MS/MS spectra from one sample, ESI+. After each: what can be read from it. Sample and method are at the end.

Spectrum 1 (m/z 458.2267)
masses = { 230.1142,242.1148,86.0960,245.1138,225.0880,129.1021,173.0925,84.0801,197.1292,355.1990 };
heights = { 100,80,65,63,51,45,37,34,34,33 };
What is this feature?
By mass alone: 129.1021 C6H13N2O+, 86.0960 C5H12N+, 84.0801 C5H10N+. Ranked ion formulas (unconfirmed): C22H33N3NaO6+ 0.10. Retention time: 203 s.

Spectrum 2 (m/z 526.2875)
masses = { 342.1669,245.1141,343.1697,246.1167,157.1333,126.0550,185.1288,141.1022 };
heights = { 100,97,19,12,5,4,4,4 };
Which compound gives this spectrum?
Ion C24H40N5O8+, likely [M+H]+ of C24H39N5O8; structure open. Retention time: 205 s.

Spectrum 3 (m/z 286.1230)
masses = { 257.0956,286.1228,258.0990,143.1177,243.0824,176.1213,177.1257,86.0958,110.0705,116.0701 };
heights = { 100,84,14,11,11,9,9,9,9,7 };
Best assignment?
Ranked ion formulas (unconfirmed): C12H20N3O3S+ 0.63; C20H16NO+ 0.36. Top candidate: [M+H]+ of C12H19N3O3S. Assuming C12H20N3O3S+: fragment formulas: 257.0956 C11H17N2O3S+, 143.1177 C7H15N2O+, 116.0701 C5H10NO2+, 110.0705 C5H8N3+, 86.0958 C5H12N+. Retention time: 205 s.

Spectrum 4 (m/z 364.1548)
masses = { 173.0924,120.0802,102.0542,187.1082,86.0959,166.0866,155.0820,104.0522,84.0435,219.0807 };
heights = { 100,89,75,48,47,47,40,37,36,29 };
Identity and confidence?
Ion C14H26N3O6S+, likely [M+H]+ of C14H25N3O6S; structure open. A better scan would help confirm this. (p = 0.75). Retention time: 205 s.
Peak formulas, by exact mass: m/z 84.0435 C4H6NO+; m/z 86.0959 C5H12N+; m/z 102.0542 C4H8NO2+; m/z 104.0522 C4H10NS+; m/z 120.0802 C8H10N+; m/z 155.0820 C7H11N2O2+; m/z 166.0866 C9H12NO2+; m/z 173.0924 C7H13N2O3+; m/z 187.1082 C8H15N2O3+

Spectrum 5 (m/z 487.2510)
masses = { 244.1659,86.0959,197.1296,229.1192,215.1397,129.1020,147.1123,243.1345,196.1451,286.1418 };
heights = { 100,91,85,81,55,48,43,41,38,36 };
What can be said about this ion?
By mass alone: 147.1123 C6H15N2O2+, 129.1020 C6H13N2O+, 86.0959 C5H12N+. Retention time: 208 s.

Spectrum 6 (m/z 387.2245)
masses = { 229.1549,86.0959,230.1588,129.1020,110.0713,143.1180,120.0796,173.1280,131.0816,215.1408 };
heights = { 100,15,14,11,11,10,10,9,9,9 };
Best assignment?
Ion C17H31N4O6+, likely [M+H]+ of C17H30N4O6; structure open. Likely class: Polypeptides. (p = 0.89). Retention time: 208 s.
Peak formulas, by exact mass: m/z 86.0959 C5H12N+; m/z 110.0713 C5H8N3+; m/z 120.0796 C8H10N+; m/z 129.1020 C6H13N2O+; m/z 131.0816 C5H11N2O2+; m/z 143.1180 C7H15N2O+; m/z 173.1280 C8H17N2O2+; m/z 229.1549 C11H21N2O3+

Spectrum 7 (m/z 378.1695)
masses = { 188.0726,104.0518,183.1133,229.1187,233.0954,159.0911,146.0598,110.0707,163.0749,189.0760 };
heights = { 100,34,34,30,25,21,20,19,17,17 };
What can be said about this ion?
Ion C15H28N3O6S+, likely [M+H]+ of C15H27N3O6S; structure open. A better scan would help confirm this. (p = 0.76). Retention time: 210 s.
Peak formulas, by exact mass: m/z 104.0518 C4H10NS+; m/z 110.0707 C5H8N3+; m/z 146.0598 C9H8NO+; m/z 159.0911 C10H11N2+; m/z 163.0749 C10H11O2+; m/z 183.1133 C9H15N2O2+; m/z 188.0726 C8H14NO2S+; m/z 229.1187 C10H17N2O4+; m/z 233.0954 C9H17N2O3S+
Ranked candidates for C15H27N3O6S [M+H]+: 0.32 Val-Glu-Met, CSCCC(NC(=O)C(CCC(=O)O)NC(=O)C(N)C(C)C)C(=O)O; 0.68 something else

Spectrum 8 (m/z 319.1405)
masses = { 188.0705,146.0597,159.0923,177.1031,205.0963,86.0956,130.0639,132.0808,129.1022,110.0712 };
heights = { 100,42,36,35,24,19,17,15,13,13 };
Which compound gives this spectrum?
Likely Asn-Trp, NC(=O)CC(N)C(=O)NC(Cc1c[nH]c2ccccc12)C(=O)O or a close isomer (C15H18N4O4, [M+H]+). Likely class: Carboxylic acids and derivatives. (p = 0.70). Retention time: 210 s.
Peak formulas, by exact mass: m/z 86.0956 C5H12N+; m/z 110.0712 C5H8N3+; m/z 129.1022 C6H13N2O+; m/z 130.0639 C9H8N+; m/z 132.0808 C9H10N+; m/z 146.0597 C9H8NO+; m/z 159.0923 C10H11N2+; m/z 188.0705 C11H10NO2+; m/z 205.0963 C11H13N2O2+
Ranked candidates for C15H18N4O4 [M+H]+: 0.70 Asn-Trp, NC(=O)CC(N)C(=O)NC(Cc1c[nH]c2ccccc12)C(=O)O; 0.30 something else

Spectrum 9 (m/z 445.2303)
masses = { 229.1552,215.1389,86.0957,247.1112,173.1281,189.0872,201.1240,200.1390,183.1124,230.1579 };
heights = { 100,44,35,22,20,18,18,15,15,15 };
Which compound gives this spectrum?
Best ion formula, uncertain: C19H33N4O8+. A better scan would help confirm this. (p = 0.69). Retention time: 211 s.
Peak formulas, by exact mass: m/z 86.0957 C5H12N+; m/z 173.1281 C8H17N2O2+; m/z 183.1124 C9H15N2O2+; m/z 189.0872 C7H13N2O4+; m/z 200.1390 C9H18N3O2+; m/z 215.1389 C10H19N2O3+; m/z 229.1552 C11H21N2O3+

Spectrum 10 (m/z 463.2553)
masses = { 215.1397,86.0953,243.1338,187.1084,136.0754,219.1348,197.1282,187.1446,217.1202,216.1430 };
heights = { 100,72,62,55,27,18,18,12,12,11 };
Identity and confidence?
By mass alone: 136.0754 C8H10NO+. Retention time: 212 s.

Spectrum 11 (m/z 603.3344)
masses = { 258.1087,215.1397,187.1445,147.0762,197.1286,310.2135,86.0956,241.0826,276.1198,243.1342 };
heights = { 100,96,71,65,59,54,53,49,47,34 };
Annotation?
By mass alone: 147.0762 C5H11N2O3+, 86.0956 C5H12N+. Retention time: 213 s.

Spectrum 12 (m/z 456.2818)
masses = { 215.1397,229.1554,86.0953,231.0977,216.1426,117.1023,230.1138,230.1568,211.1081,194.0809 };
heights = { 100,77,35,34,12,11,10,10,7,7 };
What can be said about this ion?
The ion is C21H38N5O6+. A better scan would help confirm this. Retention time: 213 s.

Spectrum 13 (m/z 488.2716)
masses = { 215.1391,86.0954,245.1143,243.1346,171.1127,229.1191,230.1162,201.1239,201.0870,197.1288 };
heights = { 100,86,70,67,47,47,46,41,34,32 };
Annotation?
Best ion formula, uncertain: C21H38N5O8+. Another ion of the same compound would help confirm this. (p = 0.60). Retention time: 214 s.
Peak formulas, by exact mass: m/z 86.0954 C5H12N+; m/z 171.1127 C8H15N2O2+; m/z 197.1288 C10H17N2O2+; m/z 201.0870 C8H13N2O4+; m/z 201.1239 C9H17N2O3+; m/z 215.1391 C10H19N2O3+; m/z 230.1162 C14H16NO2+; m/z 245.1143 C13H15N3O2+•

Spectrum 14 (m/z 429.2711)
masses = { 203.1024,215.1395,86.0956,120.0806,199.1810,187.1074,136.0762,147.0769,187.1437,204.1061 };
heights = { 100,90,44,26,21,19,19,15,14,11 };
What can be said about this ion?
Best ion formula, uncertain: C20H37N4O6+. (p = 0.72). Retention time: 215 s.
Peak formulas, by exact mass: m/z 86.0956 C5H12N+; m/z 120.0806 C8H10N+; m/z 136.0762 C8H10NO+; m/z 147.0769 C5H11N2O3+; m/z 187.1074 C8H15N2O3+; m/z 187.1437 C9H19N2O2+; m/z 203.1024 C8H15N2O4+; m/z 215.1395 C10H19N2O3+

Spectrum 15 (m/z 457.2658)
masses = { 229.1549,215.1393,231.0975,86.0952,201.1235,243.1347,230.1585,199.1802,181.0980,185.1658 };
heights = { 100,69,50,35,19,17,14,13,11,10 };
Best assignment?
Ion C21H37N4O7+, likely [M+H]+ of C21H36N4O7; structure open. (p = 0.81). Retention time: 218 s.
Peak formulas, by exact mass: m/z 199.1802 C11H23N2O+; m/z 201.1235 C9H17N2O3+; m/z 215.1393 C10H19N2O3+; m/z 229.1549 C11H21N2O3+; m/z 231.0975 C9H15N2O5+

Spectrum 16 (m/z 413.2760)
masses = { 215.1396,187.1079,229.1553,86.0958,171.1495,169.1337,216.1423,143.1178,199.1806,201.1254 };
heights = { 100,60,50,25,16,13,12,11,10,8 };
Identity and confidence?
By mass alone: 171.1495 C9H19N2O+, 169.1337 C9H17N2O+, 143.1178 C7H15N2O+, 86.0958 C5H12N+. Retention time: 218 s.

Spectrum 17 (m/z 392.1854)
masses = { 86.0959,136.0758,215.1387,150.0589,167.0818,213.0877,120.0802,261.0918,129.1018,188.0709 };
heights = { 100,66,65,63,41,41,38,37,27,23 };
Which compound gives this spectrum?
[M+H]+ of C16H29N3O6S; a weak lead is Ile-Met-Glu, CCC(C)C(N)C(=O)NC(CCSC)C(=O)NC(CCC(=O)O)C(=O)O or something close to it. Likely class: Polypeptides. (p = 0.50). Retention time: 220 s.
Peak formulas, by exact mass: m/z 86.0959 C5H12N+; m/z 120.0802 C8H10N+; m/z 129.1018 C6H13N2O+; m/z 136.0758 C8H10NO+; m/z 150.0589 C5H12NO2S+; m/z 167.0818 C8H11N2O2+; m/z 188.0709 C11H10NO2+; m/z 215.1387 C10H19N2O3+; m/z 261.0918 C13H15N3OS+•

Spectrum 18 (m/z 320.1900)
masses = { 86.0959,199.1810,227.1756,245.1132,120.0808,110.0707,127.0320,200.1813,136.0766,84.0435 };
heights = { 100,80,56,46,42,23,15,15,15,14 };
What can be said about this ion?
By mass alone: 120.0808 C8H10N+, 110.0707 C5H8N3+, 86.0959 C5H12N+, 84.0435 C4H6NO+. Retention time: 223 s.

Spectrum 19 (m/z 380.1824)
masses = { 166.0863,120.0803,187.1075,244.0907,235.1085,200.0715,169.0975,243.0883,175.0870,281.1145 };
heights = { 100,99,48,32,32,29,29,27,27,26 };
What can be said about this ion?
Ion C18H26N3O6+, likely [M+H]+ of C18H25N3O6; structure open. (p = 0.94). Retention time: 226 s.
Peak formulas, by exact mass: m/z 120.0803 C8H10N+; m/z 166.0863 C9H12NO2+; m/z 169.0975 C8H13N2O2+; m/z 175.0870 C10H11N2O+; m/z 187.1075 C8H15N2O3+; m/z 243.0883 C14H13NO3+•; m/z 281.1145 C16H15N3O2+•
Ranked candidates for C18H25N3O6 [M+H]+: 0.30 Val-Asp-Phe, CC(C)C(N)C(=O)NC(CC(=O)O)C(=O)NC(Cc1ccccc1)C(=O)O; 0.70 something else

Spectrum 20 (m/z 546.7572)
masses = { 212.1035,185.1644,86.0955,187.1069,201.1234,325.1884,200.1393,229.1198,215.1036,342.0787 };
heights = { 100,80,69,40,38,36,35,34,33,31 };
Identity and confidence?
By mass alone: 86.0955 C5H12N+. Retention time: 227 s.

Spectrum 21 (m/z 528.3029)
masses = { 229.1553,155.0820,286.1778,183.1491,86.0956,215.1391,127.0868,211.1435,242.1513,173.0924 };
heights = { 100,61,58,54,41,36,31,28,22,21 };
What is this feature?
By mass alone: 127.0868 C6H11N2O+, 86.0956 C5H12N+. Retention time: 228 s.

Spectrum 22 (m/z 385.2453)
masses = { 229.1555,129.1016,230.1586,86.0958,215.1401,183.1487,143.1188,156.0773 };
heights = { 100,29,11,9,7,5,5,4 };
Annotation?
Ion C18H33N4O5+, likely [M+H]+ of C18H32N4O5; structure open. Retention time: 229 s.

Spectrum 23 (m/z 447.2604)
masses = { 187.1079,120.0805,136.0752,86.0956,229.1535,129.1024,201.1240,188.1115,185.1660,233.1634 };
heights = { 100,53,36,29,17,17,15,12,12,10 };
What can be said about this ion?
Best ion formula, uncertain: C23H35N4O5+. (p = 0.54). Retention time: 232 s.
Peak formulas, by exact mass: m/z 86.0956 C5H12N+; m/z 120.0805 C8H10N+; m/z 129.1024 C6H13N2O+; m/z 136.0752 C8H10NO+; m/z 187.1079 C8H15N2O3+; m/z 229.1535 C11H21N2O3+; m/z 233.1634 C14H21N2O+

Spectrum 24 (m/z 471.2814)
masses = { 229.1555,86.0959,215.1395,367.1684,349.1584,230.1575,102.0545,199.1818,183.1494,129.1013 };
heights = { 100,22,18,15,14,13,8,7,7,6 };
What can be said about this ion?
Ion C22H39N4O7+, likely [M+H]+ of C22H38N4O7; structure open. Retention time: 235 s.

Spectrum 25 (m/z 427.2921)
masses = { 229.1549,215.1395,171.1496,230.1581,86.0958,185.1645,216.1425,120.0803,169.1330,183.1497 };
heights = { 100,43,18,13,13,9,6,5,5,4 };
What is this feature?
Ion C21H39N4O5+, likely [M+H]+ of C21H38N4O5; structure open. (p = 0.87). Retention time: 235 s.
Peak formulas, by exact mass: m/z 86.0958 C5H12N+; m/z 120.0803 C8H10N+; m/z 169.1330 C9H17N2O+; m/z 171.1496 C9H19N2O+; m/z 183.1497 C10H19N2O+; m/z 185.1645 C10H21N2O+; m/z 215.1395 C10H19N2O3+; m/z 229.1549 C11H21N2O3+
Ranked candidates for C21H38N4O5 [M+H]+: 0.06 CCC(C)C(NC(=O)C(N)C(C)C)C(=O)N1CCCC1C(=O)NC(C(=O)O)C(C)C (in silico); 0.06 CC(C)CC(NC(=O)C(N)C(C)C)C(=O)N1CCCC1C(=O)NC(C(=O)O)C(C)C; 0.88 something else

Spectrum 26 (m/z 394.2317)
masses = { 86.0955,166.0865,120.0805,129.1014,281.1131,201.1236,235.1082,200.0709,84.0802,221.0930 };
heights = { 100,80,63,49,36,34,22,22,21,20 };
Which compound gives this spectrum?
By mass alone: 166.0865 C9H12NO2+, 120.0805 C8H10N+, 86.0955 C5H12N+, 84.0802 C5H10N+. Retention time: 236 s.

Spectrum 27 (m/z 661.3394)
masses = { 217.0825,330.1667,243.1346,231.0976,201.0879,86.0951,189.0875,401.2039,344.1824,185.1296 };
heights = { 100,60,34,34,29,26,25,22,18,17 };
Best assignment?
Unknown. Retention time: 236 s.

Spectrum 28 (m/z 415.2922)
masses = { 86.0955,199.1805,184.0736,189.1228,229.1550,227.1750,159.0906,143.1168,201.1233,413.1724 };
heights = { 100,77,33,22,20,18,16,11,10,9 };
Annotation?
By mass alone: 159.0906 C10H11N2+, 86.0955 C5H12N+. Ranked ion formulas (unconfirmed): C20H39N4O5+ 0.25. Retention time: 236 s.

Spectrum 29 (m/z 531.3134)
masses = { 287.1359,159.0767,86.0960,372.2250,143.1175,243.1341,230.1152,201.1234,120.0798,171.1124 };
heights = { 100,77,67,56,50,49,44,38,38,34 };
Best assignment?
By mass alone: 171.1124 C8H15N2O2+, 143.1175 C7H15N2O+, 120.0798 C8H10N+, 86.0960 C5H12N+. Retention time: 236 s.

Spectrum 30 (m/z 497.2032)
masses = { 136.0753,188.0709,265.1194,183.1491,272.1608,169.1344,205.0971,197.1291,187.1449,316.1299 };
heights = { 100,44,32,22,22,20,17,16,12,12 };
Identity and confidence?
Best ion formula, uncertain: C25H29N4O7+. (p = 0.66). Retention time: 238 s.
Peak formulas, by exact mass: m/z 136.0753 C8H10NO+; m/z 183.1491 C10H19N2O+; m/z 188.0709 C11H10NO2+; m/z 205.0971 C11H13N2O2+; m/z 265.1194 C16H15N3O+•; m/z 272.1608 C12H22N3O4+
Ranked candidates for C25H28N4O7 [M+H]+: 0.30 NC(Cc1ccc(O)cc1)C(=O)NC(CCC(=O)O)C(=O)NC(Cc1c[nH]c2ccccc12)C(=O)O; 0.10 NC(CCC(=O)O)C(=O)NC(Cc1ccc(O)cc1)C(=O)NC(Cc1c[nH]c2ccccc12)C(=O)O; 0.03 NC(CCC(=O)NC(Cc1ccc(O)cc1)C(=O)NC(Cc1c[nH]c2ccccc12)C(=O)O)C(=O)O (in silico); 0.57 something else

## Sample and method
Organism: Kyphosus vaigiensis
Instrument: maXis
Preparation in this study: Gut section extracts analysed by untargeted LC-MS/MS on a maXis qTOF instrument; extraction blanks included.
Run details: material: gut (foregut or midgut); treatment: Gracilaria diet; setting: farmed
Title: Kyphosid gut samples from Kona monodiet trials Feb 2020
Tags: fish, seaweed, digestion, metabolomics
